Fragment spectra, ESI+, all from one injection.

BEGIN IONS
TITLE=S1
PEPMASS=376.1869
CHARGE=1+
70.0654 4 C4H8N+
72.0811 20 C4H10N+
84.0809 6 C5H10N+
86.0966 20 C5H12N+
113.1074 5 C6H13N2+
120.0809 81 C8H10N+
121.0844 9
141.1026 34 C7H13N2O+
144.1021 34 C7H14NO2+
146.0603 12 C9H8NO+
159.0919 16 C10H11N2+
166.0865 29 C9H12NO2+
188.0709 100 C11H10NO2+
189.0744 14
205.0973 25 C11H13N2O2+
211.1080 48 C10H15N2O3+
212.1116 5
313.1612 5
END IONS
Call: Likely formula C19H25N3O5 ([M+H]+, ion C19H26N3O5+). Confidence 0.71. tR 3.2 min.

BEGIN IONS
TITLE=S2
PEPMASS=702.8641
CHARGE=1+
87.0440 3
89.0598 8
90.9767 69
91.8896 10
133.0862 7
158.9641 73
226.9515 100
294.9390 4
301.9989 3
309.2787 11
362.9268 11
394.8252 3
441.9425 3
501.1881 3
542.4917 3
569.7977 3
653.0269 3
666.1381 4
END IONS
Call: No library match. Formula: undetermined. Low-mass fragments fit 133.0862 C6H13O3+, 89.0598 C4H9O2+. tR 8.2 min.

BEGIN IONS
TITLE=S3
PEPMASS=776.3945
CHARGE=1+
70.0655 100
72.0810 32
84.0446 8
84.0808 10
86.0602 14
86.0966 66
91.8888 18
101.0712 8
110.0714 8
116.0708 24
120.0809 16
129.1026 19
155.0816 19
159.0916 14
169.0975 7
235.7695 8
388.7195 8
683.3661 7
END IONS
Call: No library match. Formula: undetermined. Low-mass fragments fit 169.0975 C8H13N2O2+, 159.0916 C10H11N2+, 155.0816 C7H11N2O2+, 129.1026 C6H13N2O+, 120.0809 C8H10N+, 116.0708 C5H10NO2+, 110.0714 C5H8N3+, 101.0712 C4H9N2O+, 86.0966 C5H12N+, 86.0602 C4H8NO+, 84.0808 C5H10N+, 84.0446 C4H6NO+, 72.0810 C4H10N+, 70.0655 C4H8N+. Possible markers: 120.0809 (phenylalanine immonium), 86.0966 (leucine or isoleucine immonium), 70.0655 (proline immonium). tR 3.1 min.

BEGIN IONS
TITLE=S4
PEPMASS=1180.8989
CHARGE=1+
55.0547 5 C4H7+
67.0546 3
69.0702 7 C5H9+
81.0700 7 C6H9+
83.0857 6 C6H11+
89.0596 7
95.0857 10 C7H11+
97.1013 3
149.8804 3
292.7289 3
309.2788 100 C20H37O2+
310.2825 21
END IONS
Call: Ion formula probably C64H126NO17+. Confidence 0.57. tR 8.1 min.
Chance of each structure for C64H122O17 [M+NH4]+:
CCCCCCCCC=CCCCCCCCC(=O)OCCOCCOCCOCCOCCOCCOCCOCCOCCOCCOCCOCCOCCOCCOC(=O)CCCCCCCC=CCCCCCCCC (in silico) (0.17)
none of these (0.83)

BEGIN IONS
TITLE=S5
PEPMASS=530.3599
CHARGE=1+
79.0750 5
110.0155 6
110.0715 70 C5H8N3+
111.0749 6
120.0951 6
132.9978 7
156.0768 100 C6H10N3O2+
240.7934 6
257.1154 6
332.0667 8
382.9340 7
460.5558 8
512.3475 12 C30H46N3O4+ loss of H2O
END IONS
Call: [M+H]+ of C30H47N3O5; probably His-CDCA, CC(CCC(=O)NC(Cc1cnc[nH]1)C(=O)O)C1CCC2C3C(O)CC4CC(O)CCC4(C)C3CCC12C or a near isomer. Class: Steroids and steroid derivatives. Confidence 0.80. tR 3.7 min.

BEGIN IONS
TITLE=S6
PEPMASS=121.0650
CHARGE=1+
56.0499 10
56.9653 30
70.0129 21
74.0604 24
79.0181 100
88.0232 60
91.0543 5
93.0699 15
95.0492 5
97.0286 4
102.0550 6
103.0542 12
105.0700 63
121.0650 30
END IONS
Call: Ion formula C8H9O+; adduct and structure open. tR 3.8 min.

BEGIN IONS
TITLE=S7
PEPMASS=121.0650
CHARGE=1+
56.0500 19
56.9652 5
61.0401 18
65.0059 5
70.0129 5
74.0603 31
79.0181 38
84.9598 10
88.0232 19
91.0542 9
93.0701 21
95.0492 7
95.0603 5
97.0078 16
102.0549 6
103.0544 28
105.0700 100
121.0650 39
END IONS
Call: Ion formula C8H9O+; adduct and structure open. tR 9.5 min.

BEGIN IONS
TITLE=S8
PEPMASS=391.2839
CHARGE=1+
71.0858 7 C5H11+
81.0700 7 C6H9+
95.0855 8 C7H11+
105.0700 10 C8H9+
107.0857 8 C8H11+
119.0858 8 C9H11+
133.1014 9 C10H13+
145.1014 11 C11H13+
147.1170 10 C11H15+
149.0235 60 C8H5O3+
159.1168 15 C12H15+
161.1324 8 C12H17+
199.1487 7 C15H19+
213.1640 22 C16H21+
337.2527 9 C24H33O+ loss of 3 H2O
355.2632 100 C24H35O2+ loss of 2 H2O
356.2666 24
373.2740 7 C24H37O3+ loss of H2O
END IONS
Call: [M+H]+ of C24H38O4; probably 12-Ketolithocholic acid, CC(CCC(=O)O)C1CCC2C3CCC4CC(O)CCC4(C)C3CC(=O)C12C or a near isomer. Confidence 0.74. tR 4.2 min.
Chance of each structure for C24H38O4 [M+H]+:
12-Ketolithocholic acid, CC(CCC(=O)O)C1CCC2C3CCC4CC(O)CCC4(C)C3CC(=O)C12C (0.28)
3beta-Hydroxy-11-oxo-5beta-cholan-24-oic Acid, CC(CCC(=O)O)C1CCC2C3CCC4CC(O)CCC4(C)C3C(=O)CC12C (0.12)
3alpha,7beta-Dihydroxy-5beta-chol-22-en-24-oic Acid, CC(C=CC(=O)O)C1CCC2C3C(O)CC4CC(O)CCC4(C)C3CCC12C (0.06)
7beta-Hydroxy-12-oxo-5beta-cholan-24-oic Acid, CC(CCC(=O)O)C1CCC2C3C(O)CC4CCCCC4(C)C3CC(=O)C12C (0.05)
none of these (0.49)

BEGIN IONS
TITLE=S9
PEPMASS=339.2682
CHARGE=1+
81.0702 15 C6H9+
85.0650 8 C5H9O+
91.8902 18
93.0701 8 C7H9+
95.0860 8 C7H11+
105.0702 7 C8H9+
111.0807 10 C7H11O+
119.0857 8 C9H11+
121.1016 8 C9H13+
133.1016 7 C10H13+
135.1173 9 C10H15+
159.1171 16 C12H15+
199.1490 11 C15H19+
213.1638 10 C16H21+
239.1802 8 C18H23+
321.2579 58 C24H33+ loss of H2O
322.2613 24
339.2684 100 precursor
END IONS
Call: Ion formula probably C24H35O+. Confidence 0.57. tR 4.9 min.
Chance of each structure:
CC12CCC3C(CCC4CC(=C5C=CC=C5)CCC43C)C1CCC2O as [M+H]+ (0.15)
CC#CC(C)(O)C1CCC2C3CC=C4CC(O)CCC4(C)C3CCC21C as [M+H-H2O]+ (0.03)
none of these (0.82)

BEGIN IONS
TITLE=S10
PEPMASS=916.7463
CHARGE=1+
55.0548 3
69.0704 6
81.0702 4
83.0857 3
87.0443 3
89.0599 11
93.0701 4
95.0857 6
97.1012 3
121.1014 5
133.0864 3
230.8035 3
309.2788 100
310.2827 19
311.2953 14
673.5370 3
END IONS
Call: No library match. Formula: undetermined. Low-mass fragments fit 121.1014 C9H13+, 95.0857 C7H11+, 89.0599 C4H9O2+, 69.0704 C5H9+. tR 8.1 min.

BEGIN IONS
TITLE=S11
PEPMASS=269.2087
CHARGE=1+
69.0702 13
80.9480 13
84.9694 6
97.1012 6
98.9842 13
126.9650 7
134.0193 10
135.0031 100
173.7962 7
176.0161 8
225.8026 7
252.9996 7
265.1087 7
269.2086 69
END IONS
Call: Ion formula probably C14H30NaO3+. This ion alone may not settle the call. Some main peaks are unassigned, so the spectrum may be mixed. tR 5.4 min.

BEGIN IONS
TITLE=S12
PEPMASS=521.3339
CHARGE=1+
70.0654 17 C4H8N+
72.0811 10 C4H10N+
86.0965 100 C5H12N+
91.8876 9
91.8906 13
120.0810 17 C8H10N+
129.1024 11 C6H13N2O+
136.0761 22 C8H10NO+
159.0918 8 C10H11N2+
245.1862 14 C12H25N2O3+
249.1600 20 C14H21N2O2+
277.1547 14 C15H21N2O3+
279.1703 6 C15H23N2O3+
347.1522 6
373.0960 6
390.4365 6
500.8192 7
516.7405 6
END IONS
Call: Likely formula C27H44N4O6 ([M+H]+, ion C27H45N4O6+). Confidence 0.73. tR 3.2 min.

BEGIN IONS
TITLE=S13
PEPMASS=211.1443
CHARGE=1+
70.0654 46 C4H8N+
72.0810 13 C4H10N+
86.0965 55 C5H12N+
88.0758 17 C4H10NO+
89.0597 10
96.0808 10 C6H10N+
98.0601 20 C5H8NO+
105.0336 19 C7H5O+
105.0700 11 C8H9+
107.0856 22 C8H11+
126.1279 17 C8H16N+ loss of C3H3NO2
139.1237 10 C8H15N2+ loss of C3H4O2
141.1392 15 C8H17N2+ loss of C3H2O2
149.0599 41
167.1543 20 C10H19N2+ loss of CO2
175.1483 14
183.1494 15 C10H19N2O+ loss of CO
211.1443 100 precursor
END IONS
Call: Likely formula C11H18N2O2 ([M+H]+, ion C11H19N2O2+). Confidence 0.89. tR 3.2 min.
Chance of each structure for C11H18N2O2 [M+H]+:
Cyclo(proline-leucine), CC(C)CC1NC(=O)C2CCCN2C1=O (0.44)
none of these (0.56)

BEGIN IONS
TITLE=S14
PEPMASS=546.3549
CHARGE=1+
64.9752 3
69.8822 3
86.0965 8 C5H12N+
91.8885 9
110.0714 66 C5H8N3+
138.0443 5
156.0768 100 C6H10N3O2+
157.0804 5
182.2285 4
193.8717 4
238.1206 5
398.4640 5
442.3307 5 C28H44NO3+
546.3538 16 precursor
END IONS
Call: Tentatively CC(CCC(=O)O)C1CCC2C3C(O)CC4CC(NC(Cc5cnc[nH]5)C(=O)O)CCC4(C)C3CC(O)C12C (C30H47N3O6, [M+H]+). Class: Carboxylic acids and derivatives. Confidence 0.54. tR 3.5 min.
Chance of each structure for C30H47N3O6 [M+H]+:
CC(CCC(=O)O)C1CCC2C3C(O)CC4CC(NC(Cc5cnc[nH]5)C(=O)O)CCC4(C)C3CC(O)C12C (0.54)
none of these (0.46)

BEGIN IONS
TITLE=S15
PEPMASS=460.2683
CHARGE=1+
69.0337 5 C4H5O+
78.0630 5
95.8587 5
108.9913 5
119.0857 100 C9H11+
120.0891 13
129.0546 6 C6H9O3+
135.0807 28 C9H11O+
161.1512 5
236.2789 5
340.3944 5
END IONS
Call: Ion formula probably C26H38NO6+. A better scan would help confirm this. Confidence 0.78. tR 5.0 min.

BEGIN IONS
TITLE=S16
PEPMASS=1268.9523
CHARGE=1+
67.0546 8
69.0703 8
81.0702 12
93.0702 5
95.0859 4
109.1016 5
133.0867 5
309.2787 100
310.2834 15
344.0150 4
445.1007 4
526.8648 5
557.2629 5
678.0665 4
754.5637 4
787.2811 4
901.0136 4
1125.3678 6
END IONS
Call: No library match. Formula: undetermined. Low-mass fragments fit 81.0702 C6H9+, 69.0703 C5H9+, 67.0546 C5H7+. tR 7.9 min.

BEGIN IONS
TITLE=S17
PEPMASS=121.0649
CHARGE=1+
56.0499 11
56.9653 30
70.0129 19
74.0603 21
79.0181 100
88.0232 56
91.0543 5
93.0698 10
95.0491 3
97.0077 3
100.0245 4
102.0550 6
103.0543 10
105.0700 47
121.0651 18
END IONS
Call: Ion formula C8H9O+; adduct and structure open. tR 8.7 min.

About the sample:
Species: Enterococcus faecium
Mass spectrometer: Q Exactive
Preparation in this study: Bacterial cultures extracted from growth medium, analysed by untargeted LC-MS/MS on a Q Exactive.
This injection: material: bacterial culture; strain: G000174395 | Enterococcus faecium TX1330; time: 72 h; treatment: bile acids added
Study: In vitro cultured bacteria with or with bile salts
